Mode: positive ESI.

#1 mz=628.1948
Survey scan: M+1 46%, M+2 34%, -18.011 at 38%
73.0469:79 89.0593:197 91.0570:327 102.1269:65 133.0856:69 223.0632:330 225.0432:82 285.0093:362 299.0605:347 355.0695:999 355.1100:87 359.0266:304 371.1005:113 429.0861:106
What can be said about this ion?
Reads as siloxane background ion. Retention time: 9.0 min. Collision energy 27.5.

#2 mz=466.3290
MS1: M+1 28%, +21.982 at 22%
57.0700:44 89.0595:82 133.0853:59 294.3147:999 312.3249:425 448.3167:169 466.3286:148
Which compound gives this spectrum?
C23H49NO6P+; most likely C23H48NO6P as [M+H]+. No structure assigned. Retention time: 9.2 min. Collision energy 27.5.
Possible structures for C23H48NO6P [M+H]+ (probability): CCCCCCCCC=CCCCCCCCCC(CN)OP(=O)(O)OCC(O)CO: 4%; CCCCCCCCC=CCCCCCCCCNCCOP(=O)(O)OCC(O)CO (in silico): 4%; something else: 92%
Peak assignments: 57.0700 C4H9+; 294.3147 C20H40N+ loss of C3H9O6P; 312.3249 C20H42NO+ loss of C3H7O5P; 448.3167 C23H47NO5P+ loss of H2O; 466.3286 precursor

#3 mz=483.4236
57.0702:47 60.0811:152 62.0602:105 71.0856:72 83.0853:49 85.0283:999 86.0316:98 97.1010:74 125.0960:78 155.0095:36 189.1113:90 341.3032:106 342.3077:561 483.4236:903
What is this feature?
Ion formula C29H56NO4+; adduct and structure open. Class: Fatty Acyls. The selected precursor is its M+1 isotope peak. The spectrum may be mixed. Retention time: 8.7 min. Collision energy 27.5.

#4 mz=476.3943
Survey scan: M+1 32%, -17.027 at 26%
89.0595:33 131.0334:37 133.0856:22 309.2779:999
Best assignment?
C26H54NO6+; most likely C26H50O6 as [M+NH4]+. No structure assigned. Much of the strong signal is not assigned to this ion. Retention time: 9.0 min. Collision energy 27.5.

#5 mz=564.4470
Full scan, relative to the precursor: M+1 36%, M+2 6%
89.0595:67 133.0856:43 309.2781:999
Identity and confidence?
Likely CCCCCCCCC=CCCCCCCCC(=O)OCCOCCOCCOCCOCCOCCO or a close isomer (C30H58O8, [M+NH4]+). Class: Fatty Acyls. Retention time: 8.7 min. Collision energy 27.5.
Possible structures for C30H58O8 [M+NH4]+ (probability): CCCCCCCCC=CCCCCCCCC(=O)OCCOCCOCCOCCOCCOCCO: 72%; something else: 28%
Peak assignments: 309.2781 C20H37O2+

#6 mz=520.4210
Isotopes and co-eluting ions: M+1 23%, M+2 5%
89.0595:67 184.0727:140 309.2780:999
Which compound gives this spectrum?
C28H58NO7+; most likely C28H54O7 as [M+NH4]+. No structure assigned. Much of the strong signal is not assigned to this ion. Retention time: 9.0 min. Collision energy 27.5.

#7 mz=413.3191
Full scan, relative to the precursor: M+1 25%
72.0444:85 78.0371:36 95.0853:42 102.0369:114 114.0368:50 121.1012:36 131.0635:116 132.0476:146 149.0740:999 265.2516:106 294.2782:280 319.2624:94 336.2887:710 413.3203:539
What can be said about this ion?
C23H45N2O2S+; most likely C23H44N2O2S as [M+H]+. No structure assigned. Retention time: 8.9 min. Collision energy 27.5.
Possible structures for C23H44N2O2S [M+H]+ (probability): CCCCCCCCC=CCCCCCCCC(=O)NCCC(=O)NCCS (in silico): 18%; something else: 82%
Peak assignments: 72.0444 C3H6NO+; 95.0853 C7H11+; 102.0369 C4H8NS+; 114.0368 C5H8NS+; 131.0635 C5H11N2S+; 132.0476 C5H10NOS+; 149.0740 C5H13N2OS+; 265.2516 C18H33O+ loss of C5H12N2OS; 294.2782 C19H36NO+ loss of C4H9NOS; 319.2624 C21H35O2+ loss of C2H10N2S; 336.2887 C21H38NO2+ loss of C2H7NS; 413.3203 precursor

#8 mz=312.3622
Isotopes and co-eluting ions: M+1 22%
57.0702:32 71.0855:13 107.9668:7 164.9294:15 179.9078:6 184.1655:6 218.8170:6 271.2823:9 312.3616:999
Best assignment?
Fragments with one fitting formula: 71.0855 C5H11+, 57.0702 C4H9+. Retention time: 8.7 min. Collision energy 27.5.

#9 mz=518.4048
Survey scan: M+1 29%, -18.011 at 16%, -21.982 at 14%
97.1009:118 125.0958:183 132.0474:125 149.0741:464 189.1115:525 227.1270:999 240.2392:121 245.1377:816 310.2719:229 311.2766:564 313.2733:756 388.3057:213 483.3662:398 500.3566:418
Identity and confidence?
Ion formula C28H56NO7+; adduct and structure open. Class: Glycerolipids. A better scan would help confirm this. Retention time: 8.9 min. Collision energy 27.5.
Peak assignments: 97.1009 C7H13+; 125.0958 C8H13O+; 189.1115 C9H17O4+; 227.1270 C12H19O4+; 245.1377 C12H21O5+; 313.2733 C19H37O3+; 388.3057 C21H42NO5+ loss of C7H14O2; 483.3662 C28H51O6+ loss of H2O + NH3

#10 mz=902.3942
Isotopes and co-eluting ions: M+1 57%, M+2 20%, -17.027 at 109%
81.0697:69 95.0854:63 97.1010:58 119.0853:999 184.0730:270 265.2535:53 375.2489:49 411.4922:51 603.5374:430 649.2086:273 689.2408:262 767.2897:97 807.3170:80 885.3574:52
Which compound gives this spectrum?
Fragments with one fitting formula: 119.0853 C9H11+, 97.1010 C7H13+, 95.0854 C7H11+, 81.0697 C6H9+. Retention time: 8.7 min. Collision energy 27.5.

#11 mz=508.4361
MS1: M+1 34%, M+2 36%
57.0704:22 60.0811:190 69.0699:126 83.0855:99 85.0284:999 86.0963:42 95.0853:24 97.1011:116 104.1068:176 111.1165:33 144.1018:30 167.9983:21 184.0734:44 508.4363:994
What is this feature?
Ion formula probably C31H58NO4+. Class: Fatty Acyls. Retention time: 8.7 min. Collision energy 27.5.
Peak assignments: 60.0811 C3H10N+; 69.0699 C5H9+; 83.0855 C6H11+; 85.0284 C4H5O2+; 86.0963 C5H12N+; 97.1011 C7H13+; 104.1068 C5H14NO+; 508.4363 precursor

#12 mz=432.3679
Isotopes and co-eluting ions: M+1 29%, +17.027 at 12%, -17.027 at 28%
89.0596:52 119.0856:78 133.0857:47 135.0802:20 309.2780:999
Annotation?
C24H50NO5+; most likely C24H46O5 as [M+NH4]+. No structure assigned. Much of the strong signal is not assigned to this ion. Retention time: 9.2 min. Collision energy 27.5.

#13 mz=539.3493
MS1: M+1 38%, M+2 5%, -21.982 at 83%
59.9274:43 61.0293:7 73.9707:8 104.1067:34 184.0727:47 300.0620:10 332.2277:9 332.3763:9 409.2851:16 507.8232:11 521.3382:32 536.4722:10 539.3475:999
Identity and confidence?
Neutral losses: H2O to 521.3382. Fragments with one fitting formula: 104.1067 C5H14NO+. Often a marker: 104.1067 (choline); isomers are possible. Retention time: 9.0 min. Collision energy 27.5.

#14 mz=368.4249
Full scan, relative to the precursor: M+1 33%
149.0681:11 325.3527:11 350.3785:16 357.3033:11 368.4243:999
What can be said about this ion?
Ion formula probably C25H54N+. Retention time: 9.1 min. Collision energy 27.5.

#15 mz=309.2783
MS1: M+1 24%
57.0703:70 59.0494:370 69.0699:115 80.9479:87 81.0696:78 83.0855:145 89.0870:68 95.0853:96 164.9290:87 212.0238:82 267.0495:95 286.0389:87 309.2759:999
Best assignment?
Candidate ion formulas, none certain: C20H37O2+ 0.72. Top candidate: [M+H]+ of C20H36O2. Under C20H37O2+: fragments: 95.0853 C7H11+, 83.0855 C6H11+, 81.0696 C6H9+, 69.0699 C5H9+, 59.0494 C3H7O+, 57.0703 C4H9+. Retention time: 9.2 min. Collision energy 27.5.

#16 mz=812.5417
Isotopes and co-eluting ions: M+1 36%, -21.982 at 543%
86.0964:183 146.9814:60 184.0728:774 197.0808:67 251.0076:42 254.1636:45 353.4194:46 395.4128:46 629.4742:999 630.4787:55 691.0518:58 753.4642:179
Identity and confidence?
Ion formula probably C42H80NNaO10P+. Class: Glycerophospholipids. This ion alone may not settle the call. Retention time: 8.7 min. Collision energy 27.5.
Peak assignments: 86.0964 C5H12N+; 146.9814 C2H5NaO4P+; 197.0808 C10H13O4+; 753.4642 C39H71NaO10P+ loss of C3H9N

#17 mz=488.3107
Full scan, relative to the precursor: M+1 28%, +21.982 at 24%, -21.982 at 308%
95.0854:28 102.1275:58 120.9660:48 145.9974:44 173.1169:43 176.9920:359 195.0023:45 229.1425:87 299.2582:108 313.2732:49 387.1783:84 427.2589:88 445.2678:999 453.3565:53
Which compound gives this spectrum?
A weak lead: LPE O-18:1, C23H48NO6P, [M+Na]+. Retention time: 8.8 min. Collision energy 27.5.
Peak assignments: 102.1275 C6H16N+; 145.9974 C2H6NNaO3P+; 173.1169 C9H17O3+; 176.9920 C3H7NaO5P+; 195.0023 C3H9NaO6P+; 299.2582 C18H35O3+ loss of C5H13NNaO3P; 313.2732 C19H37O3+ loss of C4H11NNaO3P; 427.2589 C21H41NaO5P+ loss of C2H7NO; 445.2678 C21H43NaO6P+ loss of C2H5N

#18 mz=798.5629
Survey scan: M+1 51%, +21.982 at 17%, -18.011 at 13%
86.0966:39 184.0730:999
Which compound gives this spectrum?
C44H81NO9P+; most likely C44H80NO9P as [M+H]+. No structure assigned. Class: Glycerophospholipids. Retention time: 9.3 min. Collision energy 27.5.

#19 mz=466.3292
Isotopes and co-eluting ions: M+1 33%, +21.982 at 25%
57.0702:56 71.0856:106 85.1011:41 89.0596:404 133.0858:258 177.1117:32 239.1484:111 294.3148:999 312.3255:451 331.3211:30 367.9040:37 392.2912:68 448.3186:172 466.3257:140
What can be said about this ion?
C23H49NO6P+; most likely C23H48NO6P as [M+H]+. No structure assigned. Class: Glycerophospholipids. Retention time: 9.0 min. Collision energy 27.5.
Possible structures for C23H48NO6P [M+H]+ (probability): CCCCCCCCC=CCCCCCCCCC(CN)OP(=O)(O)OCC(O)CO: 4%; CCCCCCCCC=CCCCCCCCCNCCOP(=O)(O)OCC(O)CO (in silico): 4%; something else: 92%
Peak assignments: 57.0702 C4H9+; 71.0856 C5H11+; 85.1011 C6H13+; 294.3148 C20H40N+ loss of C3H9O6P; 312.3255 C20H42NO+ loss of C3H7O5P; 392.2912 C20H43NO4P+ loss of C3H6O2; 448.3186 C23H47NO5P+ loss of H2O; 466.3257 precursor

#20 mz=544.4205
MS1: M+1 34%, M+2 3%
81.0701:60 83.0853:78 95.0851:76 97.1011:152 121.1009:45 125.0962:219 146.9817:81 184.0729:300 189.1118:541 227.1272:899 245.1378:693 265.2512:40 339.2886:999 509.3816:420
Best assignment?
Ion formula probably C30H58NO7+. Retention time: 8.8 min. Collision energy 27.5.
Peak assignments: 81.0701 C6H9+; 83.0853 C6H11+; 95.0851 C7H11+; 97.1011 C7H13+; 121.1009 C9H13+; 125.0962 C8H13O+; 189.1118 C9H17O4+; 227.1272 C12H19O4+; 245.1378 C12H21O5+; 339.2886 C21H39O3+; 509.3816 C30H53O6+ loss of H2O + NH3

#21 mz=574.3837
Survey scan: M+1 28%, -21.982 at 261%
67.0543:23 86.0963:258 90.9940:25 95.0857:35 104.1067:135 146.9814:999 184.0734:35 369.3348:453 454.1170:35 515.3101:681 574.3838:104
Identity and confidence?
C28H58NNaO7P+; most likely C28H58NO7P as [M+Na]+. No structure assigned. Class: Glycerophospholipids. Retention time: 8.8 min. Collision energy 27.5.
Possible structures for C28H58NO7P [M+Na]+ (probability): CC(C)CCCCCCCCCCCCCC(C)CC(=O)OCC(O)COP(=O)([O-])OCC[N+](C)(C)C: 25%; CCCCCCCCCCCCCCCCOC(C)(C)C(COP(=O)([O-])OCC[N+](C)(C)C)OC(C)=O: 8%; something else: 67%
Peak assignments: 86.0963 C5H12N+; 104.1067 C5H14NO+; 146.9814 C2H5NaO4P+; 369.3348 C23H45O3+; 515.3101 C25H49NaO7P+ loss of C3H9N; 574.3838 precursor

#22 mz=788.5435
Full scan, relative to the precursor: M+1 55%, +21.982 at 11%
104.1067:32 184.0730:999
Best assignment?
Likely the lipid PS 36:2 (C42H78NO10P, [M+H]+). Retention time: 9.1 min. Collision energy 27.5.

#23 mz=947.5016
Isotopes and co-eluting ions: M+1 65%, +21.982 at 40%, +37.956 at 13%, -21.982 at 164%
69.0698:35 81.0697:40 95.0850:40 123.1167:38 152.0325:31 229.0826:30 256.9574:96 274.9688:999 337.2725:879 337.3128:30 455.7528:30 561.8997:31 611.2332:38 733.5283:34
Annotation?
Tentatively CCCCCC=CCC=CCCCCCCCC(=O)OCC(O)COP(=O)(O)OCC(O)COP(=O)(O)OCC(O)COC(=O)CCCCCCCC=CCC=CCCCCC or a related isomer (C45H82O15P2, [M+Na]+). Retention time: 9.1 min. Collision energy 27.5.
Possible structures for C45H82O15P2 [M+Na]+ (probability): CCCCCC=CCC=CCCCCCCCC(=O)OCC(O)COP(=O)(O)OCC(O)COP(=O)(O)OCC(O)COC(=O)CCCCCCCC=CCC=CCCCCC: 63%; something else: 37%
Peak assignments: 81.0697 C6H9+; 95.0850 C7H11+; 256.9574 C3H8NaO8P2+; 274.9688 C3H10NaO9P2+; 337.2725 C21H37O3+

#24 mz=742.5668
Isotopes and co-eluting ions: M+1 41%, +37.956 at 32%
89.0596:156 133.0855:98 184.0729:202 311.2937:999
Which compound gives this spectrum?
Tentatively CCCCCCCCCCCCCCCCCC(=O)OCCOCCOCCOCCOCCOCCOCCOCCOCCOCCO or a related isomer (C38H76O12, [M+NH4]+). Retention time: 9.1 min. Collision energy 27.5.
Peak assignments: 89.0596 C4H9O2+; 133.0855 C6H13O3+; 311.2937 C20H39O2+

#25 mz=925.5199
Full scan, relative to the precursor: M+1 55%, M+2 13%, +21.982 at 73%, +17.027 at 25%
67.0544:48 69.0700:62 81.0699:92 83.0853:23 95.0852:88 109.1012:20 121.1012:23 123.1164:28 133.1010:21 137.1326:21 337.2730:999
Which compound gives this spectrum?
Tentatively CCCCCC=CCC=CCCCCCCCC(=O)OCC(O)COP(=O)(O)OCC(O)COP(=O)(O)OCC(O)COC(=O)CCCCCCCC=CCC=CCCCCC or a related isomer (C45H82O15P2, [M+H]+). Retention time: 9.1 min. Collision energy 27.5.
Possible structures for C45H82O15P2 [M+H]+ (probability): CCCCCC=CCC=CCCCCCCCC(=O)OCC(O)COP(=O)(O)OCC(O)COP(=O)(O)OCC(O)COC(=O)CCCCCCCC=CCC=CCCCCC: 66%; something else: 34%
Peak assignments: 67.0544 C5H7+; 69.0700 C5H9+; 81.0699 C6H9+; 95.0852 C7H11+; 337.2730 C21H37O3+

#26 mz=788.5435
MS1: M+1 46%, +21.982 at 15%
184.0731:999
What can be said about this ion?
Likely the lipid PS 36:2 (C42H78NO10P, [M+H]+). Retention time: 8.7 min. Collision energy 27.5.

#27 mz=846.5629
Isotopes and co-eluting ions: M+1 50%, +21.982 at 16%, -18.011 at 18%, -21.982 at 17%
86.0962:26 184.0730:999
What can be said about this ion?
Tentatively CCCCCc1oc(CCCCCCCCC(=O)OCC(COP(=O)([O-])OCC[N+](C)(C)C)OC(=O)CCCC=CCC=CCC=CC=CC(O)CCCCC)c(C)c1C or a related isomer (C48H82NO10P, [M+H-H2O]+). Class: Glycerophospholipids. Retention time: 8.7 min. Collision energy 27.5.

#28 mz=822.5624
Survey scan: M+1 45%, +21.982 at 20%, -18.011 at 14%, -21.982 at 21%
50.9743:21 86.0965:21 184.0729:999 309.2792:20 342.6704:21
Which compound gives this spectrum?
A weak lead: PC 38:6;O, C46H80NO9P, [M+H]+. Retention time: 8.9 min. Collision energy 27.5.

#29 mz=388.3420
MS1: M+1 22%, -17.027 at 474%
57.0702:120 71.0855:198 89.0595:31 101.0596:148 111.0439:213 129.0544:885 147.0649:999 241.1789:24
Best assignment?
Tentatively Di(2-ethylhexyl) adipate, CCCCC(CC)COC(=O)CCCCC(=O)OCC(CC)CCCC (C22H42O4, [M+NH4]+). Class: Fatty Acyls. Retention time: 9.0 min. Collision energy 27.5.
Possible structures for C22H42O4 [M+NH4]+ (probability): Di(2-ethylhexyl) adipate, CCCCC(CC)COC(=O)CCCCC(=O)OCC(CC)CCCC: 57%; something else: 43%
Peak assignments: 57.0702 C4H9+; 71.0855 C5H11+; 101.0596 C5H9O2+; 111.0439 C6H7O2+; 129.0544 C6H9O3+; 147.0649 C6H11O4+

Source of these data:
MS platform: Thermo Q Exactive Orbitrap
Method: positive mode
Run type: pooled QC
This injection: genotype: CHCHD10 S55L Het; material: Heart; treatment: High Fat Diet
Dataset: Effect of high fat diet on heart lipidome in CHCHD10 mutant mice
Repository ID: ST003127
